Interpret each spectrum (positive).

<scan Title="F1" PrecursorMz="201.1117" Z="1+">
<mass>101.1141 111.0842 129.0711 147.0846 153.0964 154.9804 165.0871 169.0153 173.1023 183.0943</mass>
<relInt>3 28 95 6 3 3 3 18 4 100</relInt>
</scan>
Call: Ion formula probably C10H17O4+. This scan alone may not settle the call. Much of the strong signal is not assigned to this ion. Retention 1.0 min.

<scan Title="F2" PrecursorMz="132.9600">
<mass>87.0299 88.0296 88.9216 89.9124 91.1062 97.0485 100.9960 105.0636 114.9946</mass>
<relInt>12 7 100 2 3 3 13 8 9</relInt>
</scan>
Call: Reads as inorganic or metal-containing ion. This scan alone may not settle the call. Retention 1.0 min.

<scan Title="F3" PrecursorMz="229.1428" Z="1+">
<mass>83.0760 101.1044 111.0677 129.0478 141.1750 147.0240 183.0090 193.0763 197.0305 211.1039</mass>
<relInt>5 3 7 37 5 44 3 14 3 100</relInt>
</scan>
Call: Ion formula probably C12H21O4+. This scan alone may not settle the call. Much of the strong signal is not assigned to this ion. Retention 1.0 min.

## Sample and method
Sample origin: Homo sapiens
Instrument: LTQ Orbitrap Velos (Thermo Scientific)
Sample: material: maternal plasma
Dataset: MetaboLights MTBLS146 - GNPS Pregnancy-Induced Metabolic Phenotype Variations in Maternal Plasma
Keywords: Homo sapiens
Accession: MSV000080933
